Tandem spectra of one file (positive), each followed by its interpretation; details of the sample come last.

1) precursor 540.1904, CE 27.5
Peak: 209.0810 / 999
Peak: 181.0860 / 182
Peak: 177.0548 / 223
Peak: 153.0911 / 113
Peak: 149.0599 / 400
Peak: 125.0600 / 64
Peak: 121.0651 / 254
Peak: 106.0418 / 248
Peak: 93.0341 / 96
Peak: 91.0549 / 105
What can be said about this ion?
Low-mass fragments fit 125.0600 C7H9O2+, 121.0651 C8H9O+, 93.0341 C6H5O+, 91.0549 C7H7+. Ranked ion formulas (unconfirmed): C25H34NO10S+ 0.33; C19H35NNaO15+ 0.16.

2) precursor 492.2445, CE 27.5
Peak: 331.0814 / 651
Peak: 209.1541 / 148 (C13H21O2+)
Peak: 201.0549 / 259 (C12H9O3+)
Peak: 191.1431 / 256 (C13H19O+)
Peak: 177.0547 / 176 (C10H9O3+)
Peak: 173.1327 / 274 (C13H17+)
Peak: 137.0599 / 137 (C8H9O2+)
Peak: 133.1014 / 999 (C10H13+)
Peak: 127.0393 / 146 (C6H7O3+)
Peak: 85.0291 / 201 (C4H5O2+)
Best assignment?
Ion formula probably C22H38NO11+.

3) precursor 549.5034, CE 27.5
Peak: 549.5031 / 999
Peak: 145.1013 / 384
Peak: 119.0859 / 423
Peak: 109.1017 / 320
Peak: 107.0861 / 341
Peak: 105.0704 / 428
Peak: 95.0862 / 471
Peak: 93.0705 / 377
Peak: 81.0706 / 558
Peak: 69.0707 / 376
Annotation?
Low-mass fragments fit 145.1013 C11H13+, 119.0859 C9H11+, 109.1017 C8H13+, 107.0861 C8H11+, 105.0704 C8H9+, 95.0862 C7H11+, 93.0705 C7H9+.

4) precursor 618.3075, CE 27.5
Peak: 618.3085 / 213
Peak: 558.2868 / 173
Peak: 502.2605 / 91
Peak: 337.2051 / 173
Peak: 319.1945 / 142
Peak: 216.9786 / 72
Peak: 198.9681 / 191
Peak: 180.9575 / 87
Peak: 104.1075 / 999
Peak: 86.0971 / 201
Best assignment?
Mass differences fit C2H4O2 to 558.2868. Low-mass fragments fit 104.1075 C5H14NO+, 86.0971 C5H12N+. Possible markers: 104.1075 (choline).

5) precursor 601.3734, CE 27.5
Peak: 439.3209 / 999 (C29H43O3+ (C6H10O5 lost))
Peak: 421.3101 / 514 (C29H41O2+ (C6H12O6 lost))
Peak: 285.1851 / 454 (C19H25O2+)
Peak: 153.1276 / 185 (C10H17O+)
Peak: 135.1170 / 213 (C10H15+)
Peak: 109.1015 / 121 (C8H13+)
Peak: 107.0859 / 116 (C8H11+)
Peak: 95.0862 / 278 (C7H11+)
Peak: 93.0705 / 127 (C7H9+)
Peak: 81.0705 / 131 (C6H9+)
What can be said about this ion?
Ion formula probably C35H53O8+.

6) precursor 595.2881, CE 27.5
Peak: 335.2581 / 999 (C21H35O3+)
Peak: 109.1016 / 96 (C8H13+)
Peak: 107.0860 / 93 (C8H11+)
Peak: 98.9848 / 106 (H4O4P+)
Peak: 95.0862 / 218 (C7H11+)
Peak: 93.0705 / 170 (C7H9+)
Peak: 81.0706 / 278 (C6H9+)
Peak: 79.0550 / 149 (C6H7+)
Peak: 67.0551 / 301 (C5H7+)
Peak: 55.0551 / 86 (C4H7+)
What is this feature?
Tentatively the lipid LPI 18:3 (C27H47O12P, [M+H]+).

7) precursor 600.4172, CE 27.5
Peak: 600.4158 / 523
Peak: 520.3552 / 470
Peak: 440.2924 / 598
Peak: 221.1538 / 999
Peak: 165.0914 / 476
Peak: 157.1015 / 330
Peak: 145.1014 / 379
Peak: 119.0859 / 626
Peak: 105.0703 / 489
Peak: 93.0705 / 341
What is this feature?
Low-mass fragments fit 165.0914 C10H13O2+, 157.1015 C12H13+, 145.1014 C11H13+, 119.0859 C9H11+, 105.0703 C8H9+, 93.0705 C7H9+.

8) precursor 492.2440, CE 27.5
Peak: 209.1175 / 999 (C12H17O3+)
Peak: 191.1431 / 293 (C13H19O+)
Peak: 177.0549 / 404 (C10H9O3+)
Peak: 149.0964 / 210 (C10H13O+)
Peak: 145.0286 / 267 (C9H5O2+)
Peak: 133.1013 / 276 (C10H13+)
Peak: 131.0858 / 669 (C10H11+)
Peak: 121.0653 / 176 (C8H9O+)
Peak: 109.0653 / 200 (C7H9O+)
Peak: 107.0860 / 274 (C8H11+)
Identity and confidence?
Ion formula probably C22H38NO11+.

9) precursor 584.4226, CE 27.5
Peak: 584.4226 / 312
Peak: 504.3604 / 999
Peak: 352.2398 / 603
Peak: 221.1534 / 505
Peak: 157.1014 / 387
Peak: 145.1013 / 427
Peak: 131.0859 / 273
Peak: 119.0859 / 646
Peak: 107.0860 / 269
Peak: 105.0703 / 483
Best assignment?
Low-mass fragments fit 157.1014 C12H13+, 145.1013 C11H13+, 131.0859 C10H11+, 119.0859 C9H11+, 107.0860 C8H11+, 105.0703 C8H9+. Ranked ion formulas (unconfirmed): C36H59NO3P+ 0.11.

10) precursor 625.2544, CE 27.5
Peak: 462.1913 / 523 (C27H28NO6+ (C9H9NO2 lost))
Peak: 351.0866 / 395 (C20H15O6+)
Peak: 325.1072 / 999 (C19H17O5+)
Peak: 308.0677 / 172 (C18H12O5+•)
Peak: 307.0966 / 319 (C19H15O4+)
Peak: 293.0802 / 216
Peak: 292.0729 / 183 (C18H12O4+•)
Peak: 265.0862 / 182 (C17H13O3+)
Peak: 201.0545 / 162 (C12H9O3+)
Peak: 121.0651 / 339 (C8H9O+)
What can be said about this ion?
[M+H]+ of C36H36N2O8; best candidate, uncertain: Grossamide or its isomer, COc1cc(C2Oc3c(OC)cc(C=CC(=O)NCCc4ccc(O)cc4)cc3C2C(=O)NCCc2ccc(O)cc2)ccc1O.
Candidates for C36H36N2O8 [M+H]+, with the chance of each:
- Grossamide or its isomer, COc1cc(C2Oc3c(OC)cc(C=CC(=O)NCCc4ccc(O)cc4)cc3C2C(=O)NCCc2ccc(O)cc2)ccc1O 54%
- COc1cc(C=C(C(=O)NCCc2ccc(O)cc2)C(=Cc2ccc(O)c(OC)c2)C(=O)NCCc2ccc(O)cc2)ccc1O 3%
- none of these 43%

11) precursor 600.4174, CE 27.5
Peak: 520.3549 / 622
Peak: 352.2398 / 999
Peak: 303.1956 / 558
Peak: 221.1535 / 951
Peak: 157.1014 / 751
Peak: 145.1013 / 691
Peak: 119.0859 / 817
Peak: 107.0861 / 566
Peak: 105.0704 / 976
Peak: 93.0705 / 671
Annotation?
Low-mass fragments fit 157.1014 C12H13+, 145.1013 C11H13+, 119.0859 C9H11+, 107.0861 C8H11+, 105.0704 C8H9+, 93.0705 C7H9+. Ranked ion formulas (unconfirmed): C36H59NO4P+ 0.13.

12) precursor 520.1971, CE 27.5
Peak: 337.1070 / 999 (C20H17O5+ (C9H13NO3 lost))
Peak: 325.1072 / 217 (C19H17O5+ (C10H13NO3 lost))
Peak: 305.0807 / 481 (C19H13O4+)
Peak: 290.0576 / 308 (C18H10O4+•)
Peak: 277.0858 / 228 (C18H13O3+)
Peak: 262.0626 / 213 (C17H10O3+•)
Peak: 234.0677 / 215 (C16H10O2+•)
Peak: 218.0814 / 361 (C12H12NO3+)
Peak: 201.0547 / 497 (C12H9O3+)
Peak: 137.0598 / 673 (C8H9O2+)
What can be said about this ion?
Ion formula probably C29H30NO8+.

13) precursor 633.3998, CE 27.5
Peak: 439.3572 / 566 (C30H47O2+ (C6H10O7 lost))
Peak: 203.1797 / 747 (C15H23+)
Peak: 191.1796 / 999 (C14H23+)
Peak: 189.1640 / 307 (C14H21+)
Peak: 147.1170 / 239 (C11H15+)
Peak: 133.1015 / 223 (C10H13+)
Peak: 121.1015 / 267 (C9H13+)
Peak: 119.0860 / 237 (C9H11+)
Peak: 107.0860 / 264 (C8H11+)
Peak: 95.0862 / 406 (C7H11+)
Which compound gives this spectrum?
[M+H]+ of C36H56O9; a weak lead is Calenduloside E, CC1(C)CCC2(C(=O)O)CCC3(C)C(=CCC4C5(C)CCC(OC6OC(C(=O)O)C(O)C(O)C6O)C(C)(C)C5CCC43C)C2C1 or something close to it.
Candidates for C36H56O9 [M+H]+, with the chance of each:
- Calenduloside E, CC1(C)CCC2(C(=O)O)CCC3(C)C(=CCC4C5(C)CCC(OC6OC(C(=O)O)C(O)C(O)C6O)C(C)(C)C5CCC43C)C2C1 59%
- CC1CCC2(C(=O)O)CCC3(C)C(=CCC4C5(C)CCC(OC(=O)C(O)C(O)C(O)C(O)C=O)C(C)(C)C5CCC43C)C2C1C 17%
- none of these 24%

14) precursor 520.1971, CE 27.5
Peak: 337.1070 / 999 (C20H17O5+ (C9H13NO3 lost))
Peak: 325.1072 / 217 (C19H17O5+ (C10H13NO3 lost))
Peak: 305.0807 / 481 (C19H13O4+)
Peak: 290.0576 / 308 (C18H10O4+•)
Peak: 277.0858 / 228 (C18H13O3+)
Peak: 262.0626 / 213 (C17H10O3+•)
Peak: 234.0677 / 215 (C16H10O2+•)
Peak: 218.0814 / 361 (C12H12NO3+)
Peak: 201.0547 / 497 (C12H9O3+)
Peak: 137.0598 / 673 (C8H9O2+)
What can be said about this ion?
Ion formula probably C29H30NO8+.

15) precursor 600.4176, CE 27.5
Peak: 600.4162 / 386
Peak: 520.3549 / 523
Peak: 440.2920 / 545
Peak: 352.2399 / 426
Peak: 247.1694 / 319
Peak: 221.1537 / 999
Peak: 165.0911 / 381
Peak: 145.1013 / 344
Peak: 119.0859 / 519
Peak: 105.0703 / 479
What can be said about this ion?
Low-mass fragments fit 145.1013 C11H13+, 119.0859 C9H11+, 105.0703 C8H9+. Ranked ion formulas (unconfirmed): C36H59NO4P+ 0.27.

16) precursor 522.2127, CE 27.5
Peak: 337.1071 / 999 (C20H17O5+ (C9H15NO3 lost))
Peak: 325.1072 / 671 (C19H17O5+ (C10H15NO3 lost))
Peak: 305.0809 / 467 (C19H13O4+)
Peak: 290.0575 / 309 (C18H10O4+•)
Peak: 277.0861 / 218 (C18H13O3+)
Peak: 262.0627 / 190 (C17H10O3+•)
Peak: 234.0677 / 193 (C16H10O2+•)
Peak: 201.0547 / 504 (C12H9O3+)
Peak: 137.0599 / 643 (C8H9O2+)
Peak: 91.0549 / 196 (C7H7+)
What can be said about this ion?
Ion formula probably C29H32NO8+.

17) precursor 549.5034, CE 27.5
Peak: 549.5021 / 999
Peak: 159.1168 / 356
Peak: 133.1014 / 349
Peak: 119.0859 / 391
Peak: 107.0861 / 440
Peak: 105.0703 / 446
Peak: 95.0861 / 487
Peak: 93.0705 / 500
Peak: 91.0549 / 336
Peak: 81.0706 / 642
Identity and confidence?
Low-mass fragments fit 159.1168 C12H15+, 133.1014 C10H13+, 119.0859 C9H11+, 107.0861 C8H11+, 105.0703 C8H9+, 95.0861 C7H11+, 93.0705 C7H9+, 91.0549 C7H7+. Possible markers: 91.0549 (benzyl or tropylium).

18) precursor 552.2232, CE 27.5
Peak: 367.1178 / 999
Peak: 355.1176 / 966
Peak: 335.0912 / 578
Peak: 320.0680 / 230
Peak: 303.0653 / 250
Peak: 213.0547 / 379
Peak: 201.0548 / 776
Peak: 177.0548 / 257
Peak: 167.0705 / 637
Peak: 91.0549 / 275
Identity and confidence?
Ranked ion formulas (unconfirmed): C30H34NO9+ 0.86. If C30H34NO9+: fragment formulas: 367.1178 C21H19O6+, 355.1176 C20H19O6+, 335.0912 C20H15O5+, 303.0653 C19H11O4+, 213.0547 C13H9O3+, 201.0548 C12H9O3+, 177.0548 C10H9O3+, 167.0705 C9H11O3+, 91.0549 C7H7+.

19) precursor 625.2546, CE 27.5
Peak: 462.1912 / 434 (C27H28NO6+ (C9H9NO2 lost))
Peak: 351.0865 / 559 (C20H15O6+)
Peak: 325.1071 / 999 (C19H17O5+)
Peak: 307.0965 / 383 (C19H15O4+)
Peak: 293.0801 / 219
Peak: 292.0730 / 214 (C18H12O4+•)
Peak: 265.0860 / 204 (C17H13O3+)
Peak: 233.0599 / 165 (C16H9O2+)
Peak: 201.0547 / 162 (C12H9O3+)
Peak: 121.0651 / 389 (C8H9O+)
Identity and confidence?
[M+H]+ of C36H36N2O8; best candidate, uncertain: Grossamide or its isomer, COc1cc(C2Oc3c(OC)cc(C=CC(=O)NCCc4ccc(O)cc4)cc3C2C(=O)NCCc2ccc(O)cc2)ccc1O.
Candidates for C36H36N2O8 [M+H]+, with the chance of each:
- Grossamide or its isomer, COc1cc(C2Oc3c(OC)cc(C=CC(=O)NCCc4ccc(O)cc4)cc3C2C(=O)NCCc2ccc(O)cc2)ccc1O 54%
- COc1cc(C=C(C(=O)NCCc2ccc(O)cc2)C(=Cc2ccc(O)c(OC)c2)C(=O)NCCc2ccc(O)cc2)ccc1O 3%
- none of these 43%

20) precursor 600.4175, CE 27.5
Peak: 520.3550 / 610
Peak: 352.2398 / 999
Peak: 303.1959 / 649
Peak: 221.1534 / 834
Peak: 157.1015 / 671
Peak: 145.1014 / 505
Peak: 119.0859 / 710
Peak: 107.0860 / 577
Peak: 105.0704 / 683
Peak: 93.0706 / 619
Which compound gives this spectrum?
Low-mass fragments fit 157.1015 C12H13+, 145.1014 C11H13+, 119.0859 C9H11+, 107.0860 C8H11+, 105.0704 C8H9+, 93.0706 C7H9+. Ranked ion formulas (unconfirmed): C36H59NO4P+ 0.23.

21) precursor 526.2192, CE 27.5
Peak: 494.1926 / 919 (C26H28N3O7+ (CH4O lost))
Peak: 329.1133 / 257 (C17H17N2O5+ (C10H15NO3 lost))
Peak: 325.1184 / 999 (C18H17N2O4+)
Peak: 204.0656 / 417 (C11H10NO3+)
Peak: 190.0500 / 707 (C10H8NO3+)
Peak: 172.0394 / 458 (C10H6NO2+)
Peak: 166.0864 / 364 (C9H12NO2+)
Peak: 138.0914 / 212 (C8H12NO+)
Peak: 124.0760 / 496 (C7H10NO+)
Peak: 70.0659 / 238 (C4H8N+)
Annotation?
Ion C27H32N3O8+, likely [M+H]+ of C27H31N3O8; structure open.

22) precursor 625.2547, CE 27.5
Peak: 488.1710 / 999 (C28H26NO7+ (C8H11NO lost))
Peak: 460.1761 / 550 (C27H26NO6+ (C9H11NO2 lost))
Peak: 323.0916 / 559 (C19H15O5+)
Peak: 297.1126 / 187 (C18H17O4+)
Peak: 291.0654 / 186 (C18H11O4+)
Peak: 282.0889 / 374 (C17H14O4+•)
Peak: 265.0862 / 272 (C17H13O3+)
Peak: 201.0539 / 712
Peak: 121.0652 / 970 (C8H9O+)
Peak: 93.0705 / 152 (C7H9+)
Identity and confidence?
[M+H]+ of C36H36N2O8; a weak lead is Cannabisin D, COc1cc(C2c3cc(O)c(OC)cc3C=C(C(=O)NCCc3ccc(O)cc3)C2C(=O)NCCc2ccc(O)cc2)ccc1O or something close to it.
Candidates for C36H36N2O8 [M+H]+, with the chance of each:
- Cannabisin D, COc1cc(C2c3cc(O)c(OC)cc3C=C(C(=O)NCCc3ccc(O)cc3)C2C(=O)NCCc2ccc(O)cc2)ccc1O 32%
- COc1cc(C2c3cc(O)c(OC)cc3C(=CC(=O)NCCc3ccc(O)cc3)C2C(=O)NCCc2ccc(O)cc2)ccc1O 8%
- Grossamide or its isomer, COc1cc(C2Oc3c(OC)cc(C=CC(=O)NCCc4ccc(O)cc4)cc3C2C(=O)NCCc2ccc(O)cc2)ccc1O 6%
- Heliotropamide, COc1cc(C=C2C(=O)N(CCc3ccc(O)cc3)C(c3ccc(O)c(OC)c3)C2C(=O)NCCc2ccc(O)cc2)ccc1O 3%
- COc1cc(C=C(C(=O)NCCc2ccc(O)cc2)C(=Cc2ccc(O)c(OC)c2)C(=O)NCCc2ccc(O)cc2)ccc1O 3%
- none of these 48%

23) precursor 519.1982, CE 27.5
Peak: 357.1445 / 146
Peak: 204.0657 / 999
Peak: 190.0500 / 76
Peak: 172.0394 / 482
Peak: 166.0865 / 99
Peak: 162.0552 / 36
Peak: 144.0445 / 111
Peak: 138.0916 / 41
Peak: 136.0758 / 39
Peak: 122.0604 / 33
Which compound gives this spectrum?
Ranked ion formulas (unconfirmed): C25H31N2O10+ 0.18.

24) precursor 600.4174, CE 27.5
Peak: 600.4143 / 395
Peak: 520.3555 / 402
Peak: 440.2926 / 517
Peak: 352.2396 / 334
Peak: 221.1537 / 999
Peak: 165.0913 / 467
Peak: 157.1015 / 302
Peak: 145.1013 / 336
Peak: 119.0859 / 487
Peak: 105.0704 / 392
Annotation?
Low-mass fragments fit 157.1015 C12H13+, 145.1013 C11H13+, 119.0859 C9H11+, 105.0704 C8H9+. Ranked ion formulas (unconfirmed): C36H59NO4P+ 0.21.

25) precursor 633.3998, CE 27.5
Peak: 439.3575 / 482 (C30H47O2+ (C6H10O7 lost))
Peak: 249.1851 / 228 (C16H25O2+)
Peak: 203.1797 / 714 (C15H23+)
Peak: 191.1796 / 999 (C14H23+)
Peak: 189.1639 / 253 (C14H21+)
Peak: 121.1015 / 243 (C9H13+)
Peak: 119.0859 / 257 (C9H11+)
Peak: 109.1016 / 239 (C8H13+)
Peak: 107.0860 / 295 (C8H11+)
Peak: 95.0861 / 353 (C7H11+)
Identity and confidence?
[M+H]+ of C36H56O9; a weak lead is Calenduloside E, CC1(C)CCC2(C(=O)O)CCC3(C)C(=CCC4C5(C)CCC(OC6OC(C(=O)O)C(O)C(O)C6O)C(C)(C)C5CCC43C)C2C1 or something close to it.
Candidates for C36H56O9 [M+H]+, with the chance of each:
- Calenduloside E, CC1(C)CCC2(C(=O)O)CCC3(C)C(=CCC4C5(C)CCC(OC6OC(C(=O)O)C(O)C(O)C6O)C(C)(C)C5CCC43C)C2C1 59%
- CC1CCC2(C(=O)O)CCC3(C)C(=CCC4C5(C)CCC(OC(=O)C(O)C(O)C(O)C(O)C=O)C(C)(C)C5CCC43C)C2C1C 17%
- none of these 24%

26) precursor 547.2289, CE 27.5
Peak: 547.2289 / 629 (precursor)
Peak: 385.1768 / 34
Peak: 223.1443 / 39
Peak: 206.1177 / 122 (C12H16NO2+)
Peak: 163.0390 / 999 (C9H7O3+)
Peak: 145.0285 / 138 (C9H5O2+)
Peak: 135.0442 / 155 (C8H7O2+)
Peak: 117.0338 / 68 (C8H5O+)
Peak: 89.0391 / 50 (C7H5+)
Peak: 85.0291 / 73 (C4H5O2+)
What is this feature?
Ion C27H35N2O10+, likely [M+H]+ of C27H34N2O10; structure open. Class: Organooxygen compounds.

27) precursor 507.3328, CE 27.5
Peak: 205.1226 / 47 (C13H17O2+)
Peak: 181.0499 / 54 (C9H9O4+)
Peak: 165.0912 / 999 (C10H13O2+)
Peak: 137.0963 / 121 (C9H13O+)
Peak: 123.1172 / 40 (C9H15+)
Peak: 119.0859 / 44 (C9H11+)
Peak: 109.1016 / 73 (C8H13+)
Peak: 95.0861 / 56 (C7H11+)
Peak: 81.0706 / 53 (C6H9+)
Peak: 67.0550 / 43 (C5H7+)
What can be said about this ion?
Ion C29H47O7+, likely [M+H]+ of C29H46O7; structure open. Class: Prenol lipids.

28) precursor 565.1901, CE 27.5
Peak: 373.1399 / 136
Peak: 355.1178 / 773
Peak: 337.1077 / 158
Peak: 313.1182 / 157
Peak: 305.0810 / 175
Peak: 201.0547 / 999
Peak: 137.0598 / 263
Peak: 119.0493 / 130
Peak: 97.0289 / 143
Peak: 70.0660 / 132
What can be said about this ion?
Low-mass fragments fit 97.0289 C5H5O2+.

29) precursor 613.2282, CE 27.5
Peak: 357.1331 / 559 (C20H21O6+)
Peak: 339.1228 / 296 (C20H19O5+)
Peak: 325.1072 / 517 (C19H17O5+)
Peak: 181.0497 / 435 (C9H9O4+)
Peak: 177.0547 / 218 (C10H9O3+)
Peak: 167.0704 / 426 (C9H11O3+)
Peak: 153.0547 / 999 (C8H9O3+)
Peak: 125.0600 / 263 (C7H9O2+)
Peak: 111.0443 / 211 (C6H7O2+)
Peak: 110.0366 / 223 (C6H6O2+•)
Best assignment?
Ion C32H37O12+, likely [M+H]+ of C32H36O12; structure open.
Candidates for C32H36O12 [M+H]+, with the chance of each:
- COc1cc(C(=O)C(CO)Oc2c(OC)cc(C3Oc4c(OC)cc(C=CCO)cc4C3CO)cc2OC)cc(OC)c1O (in silico) 15%
- none of these 85%

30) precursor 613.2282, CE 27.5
Peak: 613.2280 / 575 (precursor)
Peak: 417.1543 / 101 (C22H25O8+ (C10H12O4 lost))
Peak: 385.1282 / 181 (C21H21O7+)
Peak: 181.0496 / 326 (C9H9O4+)
Peak: 173.0599 / 231 (C11H9O2+)
Peak: 167.0704 / 999 (C9H11O3+)
Peak: 155.0603 / 61
Peak: 145.0649 / 120 (C10H9O+)
Peak: 123.0443 / 66 (C7H7O2+)
Peak: 117.0702 / 91 (C9H9+)
Which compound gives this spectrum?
Ion formula probably C32H37O12+. Class: Furanoid lignans.

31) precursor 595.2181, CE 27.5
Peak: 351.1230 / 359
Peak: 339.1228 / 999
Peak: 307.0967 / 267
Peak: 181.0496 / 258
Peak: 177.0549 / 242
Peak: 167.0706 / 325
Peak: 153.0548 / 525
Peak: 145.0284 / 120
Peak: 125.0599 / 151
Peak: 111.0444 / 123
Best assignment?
Ranked ion formulas (unconfirmed): C32H35O11+ 0.81. If right, neutral C32H34O11, [M+H]+. If C32H35O11+: main product ions: 351.1230 C21H19O5+, 339.1228 C20H19O5+, 307.0967 C19H15O4+, 181.0496 C9H9O4+, 177.0549 C10H9O3+, 167.0706 C9H11O3+, 153.0548 C8H9O3+, 145.0284 C9H5O2+, 125.0599 C7H9O2+, 111.0444 C6H7O2+.

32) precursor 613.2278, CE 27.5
Peak: 613.2280 / 470 (precursor)
Peak: 417.1544 / 98 (C22H25O8+ (C10H12O4 lost))
Peak: 385.1281 / 160 (C21H21O7+)
Peak: 181.0496 / 349 (C9H9O4+)
Peak: 173.0599 / 235 (C11H9O2+)
Peak: 167.0704 / 999 (C9H11O3+)
Peak: 155.0603 / 68
Peak: 145.0649 / 133 (C10H9O+)
Peak: 123.0443 / 73 (C7H7O2+)
Peak: 117.0702 / 95 (C9H9+)
What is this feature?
Ion formula probably C32H37O12+. Class: Furanoid lignans.

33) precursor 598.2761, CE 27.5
Peak: 598.2760 / 999 (precursor)
Peak: 348.1231 / 149 (C21H18NO4+)
Peak: 291.0652 / 94 (C18H11O4+)
Peak: 265.0860 / 308 (C17H13O3+)
Peak: 247.0753 / 120 (C17H11O2+)
Peak: 237.0911 / 89 (C16H13O2+)
Peak: 226.0863 / 84 (C14H12NO2+)
Peak: 219.0806 / 112 (C16H11O+)
Peak: 172.1446 / 87 (C8H18N3O+)
Peak: 155.1180 / 198 (C8H15N2O+)
What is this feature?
[M+H]+ of C31H39N3O9; a weak lead is O=C1C=Cc2ccc(OC3OC(CO)C(O)C(O)C3O)c(c2)Oc2ccc(cc2)C=CC(=O)NCCCNCCCCN1 or something close to it. Class: Organooxygen compounds.
Candidates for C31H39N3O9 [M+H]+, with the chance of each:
- O=C1C=Cc2ccc(OC3OC(CO)C(O)C(O)C3O)c(c2)Oc2ccc(cc2)C=CC(=O)NCCCNCCCCN1 34%
- O=C1C=Cc2ccc(cc2)Oc2cc(ccc2OC2OC(CO)C(O)C(O)C2O)C=CC(=O)NCCCNCCCCN1 (in silico) 6%
- none of these 60%

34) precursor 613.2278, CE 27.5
Peak: 613.2276 / 481 (precursor)
Peak: 417.1544 / 128 (C22H25O8+ (C10H12O4 lost))
Peak: 385.1281 / 157 (C21H21O7+)
Peak: 181.0496 / 333 (C9H9O4+)
Peak: 173.0599 / 233 (C11H9O2+)
Peak: 167.0704 / 999 (C9H11O3+)
Peak: 145.0649 / 118 (C10H9O+)
Peak: 137.0598 / 78 (C8H9O2+)
Peak: 123.0443 / 75 (C7H7O2+)
Peak: 117.0702 / 84 (C9H9+)
Identity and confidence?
Ion formula probably C32H37O12+. Class: Furanoid lignans.

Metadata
Species named by the depositors: Bassia scoparia
MS platform: Q Exactive
Dataset: Reference metabolome of Bassia scoparia, several tissues, redundant spectra removed
